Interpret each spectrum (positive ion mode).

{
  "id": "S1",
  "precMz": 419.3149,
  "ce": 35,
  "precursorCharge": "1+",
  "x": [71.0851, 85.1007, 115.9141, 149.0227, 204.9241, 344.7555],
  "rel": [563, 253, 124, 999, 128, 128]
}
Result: C26H43O4+; most likely C26H42O4 as [M+H]+. No structure assigned. Class: Benzene and substituted derivatives. RT 35 s.
Peak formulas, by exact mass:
  149.0227: C8H5O3+
  85.1007: C6H13+
  71.0851: C5H11+
Chance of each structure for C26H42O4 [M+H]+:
  Diisononyl phthalate, CC(C)CCCCCCOC(=O)c1ccccc1C(=O)OCCCCCCC(C)C, p=0.30
  Bis(3,5,5-trimethylhexyl) phthalate, CC(CCOC(=O)c1ccccc1C(=O)OCCC(C)CC(C)(C)C)CC(C)(C)C, p=0.05
  bis(2,4-dimethylheptyl) benzene-1,2-dicarboxylate, CCCC(C)CC(C)COC(=O)c1ccccc1C(=O)OCC(C)CC(C)CCC, p=0.03
  not listed, p=0.62

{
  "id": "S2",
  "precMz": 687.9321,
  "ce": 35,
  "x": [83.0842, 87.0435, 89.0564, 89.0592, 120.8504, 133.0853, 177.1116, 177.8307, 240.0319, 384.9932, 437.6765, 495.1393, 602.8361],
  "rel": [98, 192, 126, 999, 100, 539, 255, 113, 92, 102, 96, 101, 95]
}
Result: No confident formula. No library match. The spectrum may be mixed. RT 36 s.

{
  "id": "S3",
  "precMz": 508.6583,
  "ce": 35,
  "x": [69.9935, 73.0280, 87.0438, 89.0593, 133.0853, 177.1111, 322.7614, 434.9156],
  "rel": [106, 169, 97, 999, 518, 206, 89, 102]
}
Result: No confident formula. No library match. The spectrum may be mixed. RT 36 s.

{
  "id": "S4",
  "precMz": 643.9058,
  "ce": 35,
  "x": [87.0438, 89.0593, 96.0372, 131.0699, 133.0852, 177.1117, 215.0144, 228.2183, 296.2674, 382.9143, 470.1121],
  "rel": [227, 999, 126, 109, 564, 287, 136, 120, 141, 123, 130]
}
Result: No confident formula. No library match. The spectrum may be mixed. RT 36 s.

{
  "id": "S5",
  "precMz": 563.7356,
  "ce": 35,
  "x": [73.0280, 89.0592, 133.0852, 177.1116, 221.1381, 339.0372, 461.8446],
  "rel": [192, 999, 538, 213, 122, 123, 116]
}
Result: No confident formula. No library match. The spectrum may be mixed. RT 37 s.

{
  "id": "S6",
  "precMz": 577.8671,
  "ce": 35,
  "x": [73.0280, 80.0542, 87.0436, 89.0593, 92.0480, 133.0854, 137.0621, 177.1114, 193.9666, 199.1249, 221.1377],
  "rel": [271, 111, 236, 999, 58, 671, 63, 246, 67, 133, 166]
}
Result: No confident formula. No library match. The spectrum may be mixed. RT 38 s.

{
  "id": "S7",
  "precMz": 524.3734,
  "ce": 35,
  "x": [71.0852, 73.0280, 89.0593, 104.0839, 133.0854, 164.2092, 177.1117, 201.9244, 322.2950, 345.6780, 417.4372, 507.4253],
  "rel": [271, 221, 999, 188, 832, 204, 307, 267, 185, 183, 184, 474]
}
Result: No confident formula. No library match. RT 38 s.

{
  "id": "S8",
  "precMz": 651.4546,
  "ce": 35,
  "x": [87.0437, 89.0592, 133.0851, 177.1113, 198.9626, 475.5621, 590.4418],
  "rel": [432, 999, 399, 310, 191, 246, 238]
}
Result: No confident formula. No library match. The spectrum may be mixed. RT 38 s.

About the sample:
Organism or sample type: Homo sapiens
Acquired on: Obitrap ID-X Tribrid
Sample metadata: material: tibial bone; decomposition stage: Skeletonised; method: HILIC, positive ESI, metabolomics; clinical group: deceased body donor; time: 219 days post-mortem
Data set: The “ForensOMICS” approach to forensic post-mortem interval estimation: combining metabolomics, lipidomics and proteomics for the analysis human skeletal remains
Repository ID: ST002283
